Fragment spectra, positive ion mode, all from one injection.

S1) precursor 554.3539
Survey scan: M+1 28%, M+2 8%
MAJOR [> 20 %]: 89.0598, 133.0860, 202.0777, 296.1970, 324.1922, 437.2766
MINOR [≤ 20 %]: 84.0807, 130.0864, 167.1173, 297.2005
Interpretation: Ion formula probably C27H48N5O7+. RT 14.2 min. Collision energy 25.
Assigned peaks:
- m/z 437.2766 C22H37N4O5+
- m/z 324.1922 C16H26N3O4+
- m/z 296.1970 C15H26N3O3+
- m/z 167.1173 C9H15N2O+
- m/z 130.0864 C6H12NO2+
- m/z 84.0807 C5H10N+

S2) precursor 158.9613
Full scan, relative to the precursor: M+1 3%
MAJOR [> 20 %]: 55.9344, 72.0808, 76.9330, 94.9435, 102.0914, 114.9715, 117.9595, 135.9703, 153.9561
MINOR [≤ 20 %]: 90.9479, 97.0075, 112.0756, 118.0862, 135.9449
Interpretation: Likely inorganic or metal-containing ion. RT 14.2 min. Collision energy 25.

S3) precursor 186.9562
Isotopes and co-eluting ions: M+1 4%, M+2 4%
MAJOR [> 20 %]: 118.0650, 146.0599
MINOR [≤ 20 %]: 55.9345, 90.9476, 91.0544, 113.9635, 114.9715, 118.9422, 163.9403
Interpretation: Likely inorganic or metal-containing ion. RT 14.2 min. Collision energy 25.

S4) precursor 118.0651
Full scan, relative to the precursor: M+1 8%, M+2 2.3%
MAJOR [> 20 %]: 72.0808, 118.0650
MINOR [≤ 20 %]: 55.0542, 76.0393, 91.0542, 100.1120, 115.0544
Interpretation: Ion formula C8H8N+; adduct and structure open. RT 14.2 min. Collision energy 25.

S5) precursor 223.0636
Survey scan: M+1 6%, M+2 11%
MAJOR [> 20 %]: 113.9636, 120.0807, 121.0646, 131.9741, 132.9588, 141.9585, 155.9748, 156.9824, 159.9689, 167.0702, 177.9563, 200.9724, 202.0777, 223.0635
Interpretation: Likely inorganic or metal-containing ion. This scan alone may not settle the call. RT 14.2 min. Collision energy 25.

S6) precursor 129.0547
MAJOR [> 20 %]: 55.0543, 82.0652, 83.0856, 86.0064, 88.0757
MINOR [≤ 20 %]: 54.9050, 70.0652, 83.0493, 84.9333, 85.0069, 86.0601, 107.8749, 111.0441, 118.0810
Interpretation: Losses from the precursor: C2H2O3 to 55.0543. Low-mass fragments fit 111.0441 C6H7O2+, 83.0493 C5H7O+, 55.0543 C4H7+. Formula: undetermined. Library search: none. The spectrum may be mixed. RT 14.3 min. Collision energy 25.

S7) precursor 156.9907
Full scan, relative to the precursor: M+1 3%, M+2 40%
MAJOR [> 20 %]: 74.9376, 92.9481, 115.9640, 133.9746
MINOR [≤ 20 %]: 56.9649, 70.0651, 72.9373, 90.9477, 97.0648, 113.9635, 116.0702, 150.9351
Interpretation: Likely inorganic or metal-containing ion. RT 14.3 min. Collision energy 25.

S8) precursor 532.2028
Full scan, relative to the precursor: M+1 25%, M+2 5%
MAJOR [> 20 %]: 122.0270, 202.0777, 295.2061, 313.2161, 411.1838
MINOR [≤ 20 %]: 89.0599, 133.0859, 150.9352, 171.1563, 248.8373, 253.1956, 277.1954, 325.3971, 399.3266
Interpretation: Ion formula probably C24H38NO8S2+. RT 14.3 min. Collision energy 25.
Assigned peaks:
- m/z 411.1838 C21H31O6S+
- m/z 313.2161 C21H29O2+
- m/z 295.2061 C21H27O+
- m/z 277.1954 C21H25+
- m/z 253.1956 C19H25+
- m/z 133.0859 C6H13O3+
- m/z 122.0270 C3H8NO2S+
- m/z 89.0599 C4H9O2+

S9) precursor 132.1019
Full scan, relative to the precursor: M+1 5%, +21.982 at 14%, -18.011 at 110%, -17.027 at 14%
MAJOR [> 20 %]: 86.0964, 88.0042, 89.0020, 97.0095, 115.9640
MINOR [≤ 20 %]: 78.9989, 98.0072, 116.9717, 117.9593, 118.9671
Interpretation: Likely formula C6H13NO2 ([M+H]+, ion C6H14NO2+). Some main peaks are unassigned, so the spectrum may be mixed. RT 14.3 min. Collision energy 25.

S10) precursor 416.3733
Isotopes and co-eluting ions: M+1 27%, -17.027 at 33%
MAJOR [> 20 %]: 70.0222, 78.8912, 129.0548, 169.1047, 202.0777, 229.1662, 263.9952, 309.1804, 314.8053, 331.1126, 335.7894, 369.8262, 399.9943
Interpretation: Ion formula probably C24H50NO4+. RT 14.3 min. Collision energy 25.

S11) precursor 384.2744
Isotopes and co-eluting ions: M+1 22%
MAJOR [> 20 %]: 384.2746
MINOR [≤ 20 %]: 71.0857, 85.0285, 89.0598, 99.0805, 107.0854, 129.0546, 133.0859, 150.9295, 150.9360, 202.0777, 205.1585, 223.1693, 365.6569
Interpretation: Ion formula probably C21H38NO5+. RT 14.3 min. Collision energy 25.
Assigned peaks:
- m/z 384.2746 C21H38NO5+ precursor
- m/z 223.1693 C14H23O2+
- m/z 205.1585 C14H21O+
- m/z 129.0546 C6H9O3+
- m/z 107.0854 C8H11+
- m/z 99.0805 C6H11O+
- m/z 85.0285 C4H5O2+
- m/z 71.0857 C5H11+

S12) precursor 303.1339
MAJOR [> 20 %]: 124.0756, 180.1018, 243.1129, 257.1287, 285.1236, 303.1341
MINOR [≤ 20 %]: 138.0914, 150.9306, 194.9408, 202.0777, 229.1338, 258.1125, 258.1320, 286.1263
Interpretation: Likely formula C16H18N2O4 ([M+H]+, ion C16H19N2O4+). The spectrum may be mixed. RT 14.4 min. Collision energy 25.
Assigned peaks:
- m/z 303.1341 C16H19N2O4+ precursor
- m/z 285.1236 C16H17N2O3+ (H2O lost)
- m/z 258.1125 C15H16NO3+ (CH3NO lost)
- m/z 257.1287 C15H17N2O2+ (CH2O2 lost)
- m/z 243.1129 C14H15N2O2+ (C2H4O2 lost)
- m/z 229.1338 C14H17N2O+ (C2H2O3 lost)
- m/z 180.1018 C10H14NO2+
- m/z 138.0914 C8H12NO+
- m/z 124.0756 C7H10NO+
Candidates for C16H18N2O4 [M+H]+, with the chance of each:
- C=CC1=C(C)C(=CC2=C(C)C(CCC(=O)O)C(=O)N2)NC1=O: 0.13
- not listed: 0.87

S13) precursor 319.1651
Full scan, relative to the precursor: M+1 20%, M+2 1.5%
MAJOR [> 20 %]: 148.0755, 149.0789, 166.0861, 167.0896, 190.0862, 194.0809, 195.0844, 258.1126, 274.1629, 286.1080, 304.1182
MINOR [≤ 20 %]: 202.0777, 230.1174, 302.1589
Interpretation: Ion formula C17H23N2O4+; adduct and structure open. This scan alone may not settle the call. Some main peaks are unassigned, so the spectrum may be mixed. RT 14.5 min. Collision energy 25.

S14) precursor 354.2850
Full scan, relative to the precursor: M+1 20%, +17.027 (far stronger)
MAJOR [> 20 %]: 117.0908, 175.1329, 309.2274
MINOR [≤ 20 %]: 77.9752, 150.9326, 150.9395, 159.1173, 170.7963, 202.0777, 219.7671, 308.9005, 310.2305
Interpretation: Likely formula C17H36O6 ([M+NH4]+, ion C17H40NO6+). This scan alone may not settle the call. RT 14.5 min. Collision energy 25.
Assigned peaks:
- m/z 309.2274 C15H33O6+ (C2H7N lost)
- m/z 175.1329 C9H19O3+
- m/z 159.1173 C12H15+
- m/z 117.0908 C6H13O2+
Candidates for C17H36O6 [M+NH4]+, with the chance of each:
- CCOCC(C)OCC(C)OCC(C)OCC(C)OCC(C)O: 0.11
- CCOC(C)COC(C)COC(C)COC(C)COC(C)CO: 0.04
- not listed: 0.85

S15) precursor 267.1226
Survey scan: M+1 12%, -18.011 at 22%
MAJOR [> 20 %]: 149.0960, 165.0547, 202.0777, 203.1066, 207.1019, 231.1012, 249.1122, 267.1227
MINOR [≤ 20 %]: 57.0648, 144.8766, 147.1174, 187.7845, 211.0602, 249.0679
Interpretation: Ion formula probably C14H19O5+. RT 14.5 min. Collision energy 25.
Assigned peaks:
- m/z 267.1227 C14H19O5+ precursor
- m/z 249.1122 C14H17O4+ (H2O lost)
- m/z 231.1012 C14H15O3+ (2 H2O lost)
- m/z 211.0602 C10H11O5+ (C4H8 lost)
- m/z 207.1019 C12H15O3+ (C2H4O2 lost)
- m/z 203.1066 C13H15O2+ (CH2O2 + H2O lost)
- m/z 165.0547 C9H9O3+
- m/z 149.0960 C10H13O+
- m/z 147.1174 C11H15+
Candidates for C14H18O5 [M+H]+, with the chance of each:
- 6-(2,5-dimethoxyphenyl)-6-oxohexanoic acid, COc1ccc(OC)c(C(=O)CCCCC(=O)O)c1: 0.29
- 6-(2,3-dimethoxyphenyl)-6-oxohexanoic acid, COc1cccc(C(=O)CCCCC(=O)O)c1OC: 0.04
- 6-(2,6-dimethoxyphenyl)-6-oxohexanoic acid, COc1cccc(OC)c1C(=O)CCCCC(=O)O: 0.04
- not listed: 0.63

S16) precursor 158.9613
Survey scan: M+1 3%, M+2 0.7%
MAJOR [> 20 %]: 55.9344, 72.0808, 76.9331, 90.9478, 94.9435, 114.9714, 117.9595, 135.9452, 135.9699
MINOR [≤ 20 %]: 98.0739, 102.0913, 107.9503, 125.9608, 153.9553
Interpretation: Likely inorganic or metal-containing ion. RT 14.6 min. Collision energy 25.

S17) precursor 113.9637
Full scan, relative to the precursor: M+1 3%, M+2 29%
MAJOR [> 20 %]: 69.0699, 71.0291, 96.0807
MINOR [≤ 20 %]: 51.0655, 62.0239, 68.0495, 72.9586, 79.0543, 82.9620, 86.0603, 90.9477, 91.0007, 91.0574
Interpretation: Formula: undetermined. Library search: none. RT 14.6 min. Collision energy 25.

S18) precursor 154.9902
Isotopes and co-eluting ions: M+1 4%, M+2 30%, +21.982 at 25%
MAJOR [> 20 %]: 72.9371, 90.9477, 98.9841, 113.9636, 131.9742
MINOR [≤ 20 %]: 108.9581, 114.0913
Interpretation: Likely inorganic or metal-containing ion. RT 14.6 min. Collision energy 25.

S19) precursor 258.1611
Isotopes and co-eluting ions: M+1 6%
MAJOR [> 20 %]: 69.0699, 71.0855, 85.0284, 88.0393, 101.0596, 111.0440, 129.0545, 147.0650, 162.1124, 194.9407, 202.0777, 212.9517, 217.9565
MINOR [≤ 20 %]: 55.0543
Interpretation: Likely multiply charged ion. Another ion of the same compound would help confirm this. RT 14.6 min. Collision energy 25.

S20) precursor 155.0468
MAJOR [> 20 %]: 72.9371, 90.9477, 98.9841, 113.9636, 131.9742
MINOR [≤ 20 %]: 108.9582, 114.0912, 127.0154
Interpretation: Ion formula probably C4H12O4P+. Possibly formed in the source. Some main peaks are unassigned, so the spectrum may be mixed. The spectrum may be mixed. RT 14.6 min. Collision energy 25.

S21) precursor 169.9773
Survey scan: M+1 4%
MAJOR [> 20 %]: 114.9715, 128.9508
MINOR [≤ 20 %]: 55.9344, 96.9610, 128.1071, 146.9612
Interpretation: Likely inorganic or metal-containing ion. RT 14.6 min. Collision energy 25.

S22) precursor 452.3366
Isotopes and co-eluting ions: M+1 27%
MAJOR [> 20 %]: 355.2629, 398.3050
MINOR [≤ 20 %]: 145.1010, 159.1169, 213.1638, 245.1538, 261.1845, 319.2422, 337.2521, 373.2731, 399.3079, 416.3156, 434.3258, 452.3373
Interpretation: Likely formula C26H45NO5 ([M+H]+, ion C26H46NO5+). Likely class: Steroids and steroid derivatives. RT 14.6 min. Collision energy 25.
Assigned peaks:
- m/z 452.3373 C26H46NO5+ precursor
- m/z 434.3258 C26H44NO4+ (H2O lost)
- m/z 416.3156 C26H42NO3+ (2 H2O lost)
- m/z 398.3050 C26H40NO2+ (3 H2O lost)
- m/z 373.2731 C24H37O3+ (C2H9NO2 lost)
- m/z 355.2629 C24H35O2+ (C2H11NO3 lost)
- m/z 337.2521 C24H33O+
- m/z 319.2422 C24H31+
- m/z 261.1845 C17H25O2+
- m/z 245.1538 C16H21O2+
- m/z 213.1638 C16H21+
- m/z 159.1169 C12H15+
- m/z 145.1010 C11H13+
Candidates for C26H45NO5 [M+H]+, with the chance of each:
- CC(CCC(=O)O)C1CCC2C3C(O)CC4CC(OCCN)CCC4(C)C3CC(O)C12C: 0.15
- CC(CCC(=O)O)C1CCC2C3C(O)CC4CC(NCCO)CCC4(C)C3CC(O)C12C (in silico): 0.10
- not listed: 0.75

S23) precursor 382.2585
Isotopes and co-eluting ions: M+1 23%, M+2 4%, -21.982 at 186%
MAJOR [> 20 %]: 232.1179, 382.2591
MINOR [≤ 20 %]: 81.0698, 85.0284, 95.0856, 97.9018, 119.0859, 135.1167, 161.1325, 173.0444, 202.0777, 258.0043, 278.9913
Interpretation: Likely formula C21H35NO5 ([M+H]+, ion C21H36NO5+). RT 14.6 min. Collision energy 25.
Assigned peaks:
- m/z 382.2591 C21H36NO5+ precursor
- m/z 232.1179 C10H18NO5+
- m/z 173.0444 C7H9O5+
- m/z 161.1325 C12H17+
- m/z 135.1167 C10H15+
- m/z 119.0859 C9H11+
- m/z 95.0856 C7H11+
- m/z 85.0284 C4H5O2+
- m/z 81.0698 C6H9+

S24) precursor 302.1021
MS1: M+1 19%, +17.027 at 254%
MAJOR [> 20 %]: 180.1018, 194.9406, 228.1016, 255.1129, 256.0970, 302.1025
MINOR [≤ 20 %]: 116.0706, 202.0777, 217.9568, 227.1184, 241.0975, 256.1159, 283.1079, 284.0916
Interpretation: Ion formula probably C16H16NO5+. This scan alone may not settle the call. RT 14.7 min. Collision energy 25.

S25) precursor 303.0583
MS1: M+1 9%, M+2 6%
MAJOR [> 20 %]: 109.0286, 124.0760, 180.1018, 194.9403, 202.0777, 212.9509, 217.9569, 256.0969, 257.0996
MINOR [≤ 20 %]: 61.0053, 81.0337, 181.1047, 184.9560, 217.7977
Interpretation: Likely inorganic or metal-containing ion. This scan alone may not settle the call. RT 14.7 min. Collision energy 25.

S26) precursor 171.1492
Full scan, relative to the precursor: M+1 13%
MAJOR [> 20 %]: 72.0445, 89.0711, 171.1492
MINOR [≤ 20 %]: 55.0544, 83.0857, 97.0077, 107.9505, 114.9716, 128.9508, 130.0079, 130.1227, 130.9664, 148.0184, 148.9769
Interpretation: Likely formula C9H18N2O ([M+H]+, ion C9H19N2O+). RT 14.9 min. Collision energy 25.
Assigned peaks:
- m/z 171.1492 C9H19N2O+ precursor
- m/z 130.1227 C7H16NO+ (C2H3N lost)
- m/z 89.0711 C3H9N2O+ (C6H10 lost)
- m/z 83.0857 C6H11+ (C3H8N2O lost)
- m/z 72.0445 C3H6NO+ (C6H13N lost)
- m/z 55.0544 C4H7+
Candidates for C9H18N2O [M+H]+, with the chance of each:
- 3-Cyclohexyl-1,1-dimethylurea, CN(C)C(=O)NC1CCCCC1: 0.18
- not listed: 0.82

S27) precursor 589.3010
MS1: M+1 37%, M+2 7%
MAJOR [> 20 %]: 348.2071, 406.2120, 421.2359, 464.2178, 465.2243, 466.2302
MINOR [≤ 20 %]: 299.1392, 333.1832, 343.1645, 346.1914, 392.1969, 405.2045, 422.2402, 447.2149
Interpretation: Likely formula C33H40N4O6 ([M+H]+, ion C33H41N4O6+). RT 14.9 min. Collision energy 25.
Assigned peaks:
- m/z 465.2243 C26H31N3O5+•
- m/z 464.2178 C26H30N3O5+
- m/z 406.2120 C24H28N3O3+
- m/z 392.1969 C23H26N3O3+
- m/z 348.2071 C22H26N3O+
- m/z 346.1914 C22H24N3O+
- m/z 343.1645 C19H23N2O4+
- m/z 299.1392 C17H19N2O3+
Candidates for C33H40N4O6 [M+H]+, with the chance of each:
- CC=C1C(=CC2=NC(=Cc3[nH]c(CC4NC(=O)C(CC)=C4C)c(C)c3CCC(=O)O)C(CCC(=O)O)=C2C)NC(=O)C1C (in silico): 0.13
- not listed: 0.87

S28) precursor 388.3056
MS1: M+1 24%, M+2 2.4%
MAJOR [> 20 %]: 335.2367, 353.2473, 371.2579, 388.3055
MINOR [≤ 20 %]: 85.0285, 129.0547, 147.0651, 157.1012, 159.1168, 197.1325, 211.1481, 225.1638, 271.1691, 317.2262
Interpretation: Ion formula probably C21H42NO5+. The call may need more than this one scan. Some main peaks are unassigned, so the spectrum may be mixed. RT 14.9 min. Collision energy 25.

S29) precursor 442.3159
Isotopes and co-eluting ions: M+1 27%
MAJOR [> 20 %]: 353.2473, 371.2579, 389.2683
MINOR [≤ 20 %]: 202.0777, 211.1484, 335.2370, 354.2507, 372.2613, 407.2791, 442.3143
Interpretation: [M+NH4]+ of C24H40O6; probably CC(CCC(=O)O)C1CCC2C3C(O)C(O)C4CC(O)CCC4(C)C3CC(O)C12C or a near isomer. Likely class: Steroids and steroid derivatives. RT 14.9 min. Collision energy 25.
Assigned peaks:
- m/z 442.3143 C24H44NO6+ precursor
- m/z 407.2791 C24H39O5+ (H2O + NH3 lost)
- m/z 389.2683 C24H37O4+ (2 H2O + NH3 lost)
- m/z 371.2579 C24H35O3+ (H9NO3 lost)
- m/z 353.2473 C24H33O2+ (H11NO4 lost)
- m/z 211.1484 C16H19+
Candidates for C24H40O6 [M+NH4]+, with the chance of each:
- CC(CCC(=O)O)C1CCC2C3C(O)C(O)C4CC(O)CCC4(C)C3CC(O)C12C: 0.48
- CC(CCC(=O)O)C1CCC2C3C(O)CC4(O)CC(O)CCC4(C)C3CC(O)C12C: 0.04
- 2b-Hydroxycholate, CC(CCC(=O)O)C1CCC2C3C(O)CC4CC(O)C(O)CC4(C)C3CC(O)C12C: 0.03
- not listed: 0.45

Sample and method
Species: Homo sapiens
Acquired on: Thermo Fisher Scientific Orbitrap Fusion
Study design: The study asks whether maternal vitamin D status relates to neuroactive metabolites in breast milk and in the stool of breastfed infants. Three mother-infant dyads with sufficient and three with deficient maternal serum vitamin D were compared by untargeted LC-MS/MS of milk and stool.
Extract: methanol
Material: infant stool
Clinical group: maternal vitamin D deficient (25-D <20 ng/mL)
Sample metadata: chromatography: Reversed phase; Phenomenex Luna C18 (100 mm x 1 mm, 3-micron, 100 angstrom Pore); vitamin d status: Low
Project: Maternal Vitamin D Status Influences Neuroactive Metabolites in Breast Milk and Shapes the Infant Gut Metabolome
